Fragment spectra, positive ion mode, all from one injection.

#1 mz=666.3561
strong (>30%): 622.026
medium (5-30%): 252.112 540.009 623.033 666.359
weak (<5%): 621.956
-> Tentative composition C29H48N9O9+. A better scan would help confirm this. Much of the strong signal is not assigned to this ion. Elutes at 2.7 min.

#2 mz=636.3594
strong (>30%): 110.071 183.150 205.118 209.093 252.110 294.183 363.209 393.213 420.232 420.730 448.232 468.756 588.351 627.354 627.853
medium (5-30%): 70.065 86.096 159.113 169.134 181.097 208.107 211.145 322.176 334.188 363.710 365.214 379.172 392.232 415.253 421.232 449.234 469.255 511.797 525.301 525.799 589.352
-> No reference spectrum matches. No confident formula. By mass alone: 169.134 C9H17N2O+, 110.071 C5H8N3+, 86.096 C5H12N+, 70.065 C4H8N+. Elutes at 3.4 min.

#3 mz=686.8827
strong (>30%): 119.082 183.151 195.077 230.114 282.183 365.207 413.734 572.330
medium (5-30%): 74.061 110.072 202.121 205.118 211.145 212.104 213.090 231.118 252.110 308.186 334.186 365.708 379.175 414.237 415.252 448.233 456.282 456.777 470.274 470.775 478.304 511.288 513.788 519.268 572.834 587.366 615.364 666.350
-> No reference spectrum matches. No confident formula. By mass alone: 119.082 C4H11N2O2+, 74.061 C3H8NO+. Elutes at 3.4 min.

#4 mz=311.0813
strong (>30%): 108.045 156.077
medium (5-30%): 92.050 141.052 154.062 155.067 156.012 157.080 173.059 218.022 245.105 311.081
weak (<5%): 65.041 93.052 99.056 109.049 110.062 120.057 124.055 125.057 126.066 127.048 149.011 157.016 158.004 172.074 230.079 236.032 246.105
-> [M+H]+ of C12H14N4O4S, probably Sulfadimethoxine, COc1cc(NS(=O)(=O)c2ccc(N)cc2)nc(OC)n1. Class: Benzene and substituted derivatives. Elutes at 3.9 min.
Candidates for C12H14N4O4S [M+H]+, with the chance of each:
  0.79 Sulfadimethoxine, COc1cc(NS(=O)(=O)c2ccc(N)cc2)nc(OC)n1
  0.09 sulphamoprine, COc1cc(OC)nc(NS(=O)(=O)c2ccc(N)cc2)n1
  0.05 Sulfadoxine, COc1ncnc(NS(=O)(=O)c2ccc(N)cc2)c1OC
  0.07 something else
Peaks:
  92.050 C6H6N+ from *c1ccc(N)cc1
  108.045 C6H6NO+
  154.062 C6H8N3O2+ from *Nc1cc(OC)nc(OC)n1
  156.012 C6H6NO2S+ from *S(=O)(=O)c1ccc(N)cc1
  156.077 C6H10N3O2+ from *Nc1cc(OC)nc(OC)n1
  311.081 precursor

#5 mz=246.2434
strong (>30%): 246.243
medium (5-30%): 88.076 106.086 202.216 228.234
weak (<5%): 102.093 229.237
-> Ion formula C14H32NO2+; adduct and structure open. Class: Fatty Acyls. Elutes at 4.6 min.
Peaks:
  202.216 C12H28NO+ (C2H4O lost)
  246.243 precursor

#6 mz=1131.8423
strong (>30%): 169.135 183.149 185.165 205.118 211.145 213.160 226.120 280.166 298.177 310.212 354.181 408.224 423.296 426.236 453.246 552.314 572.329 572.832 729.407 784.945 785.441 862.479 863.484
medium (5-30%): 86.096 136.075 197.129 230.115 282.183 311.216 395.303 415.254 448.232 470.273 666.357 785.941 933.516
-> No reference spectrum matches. No confident formula. By mass alone: 169.135 C9H17N2O+, 86.096 C5H12N+. Elutes at 4.6 min.

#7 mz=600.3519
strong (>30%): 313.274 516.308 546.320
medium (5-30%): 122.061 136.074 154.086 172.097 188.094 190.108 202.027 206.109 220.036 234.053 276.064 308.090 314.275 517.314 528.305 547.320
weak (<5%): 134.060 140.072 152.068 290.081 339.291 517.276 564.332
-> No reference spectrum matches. No confident formula. Precursor loses 3 H2O to 546.320. By mass alone: 122.061 C7H8NO+. Elutes at 6.5 min.

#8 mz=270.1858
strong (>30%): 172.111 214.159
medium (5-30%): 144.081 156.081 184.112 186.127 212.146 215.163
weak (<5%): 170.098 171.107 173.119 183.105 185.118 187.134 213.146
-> C18H24NO+; most likely C18H23NO as [M+H]+. No structure assigned. Class: Indoles and derivatives. A better scan would help confirm this. Elutes at 7.1 min.
Peaks:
  144.081 C10H10N+ (C8H14O lost)
  156.081 C11H10N+ (C7H14O lost)
  184.112 C13H14N+ (C5H10O lost)
  214.159 C15H20N+ (C3H4O lost)

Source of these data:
Species: Homo sapiens
Instrument: maXis
Preparation in this study: Milk extracted with ethanol; C18 reversed-phase UPLC on a Bruker maXis Impact, positive mode LC-MS/MS.
Study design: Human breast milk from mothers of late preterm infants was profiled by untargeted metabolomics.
Extract: ethanol
Method: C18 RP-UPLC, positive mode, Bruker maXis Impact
Material: breast milk
Clinical group: healthy
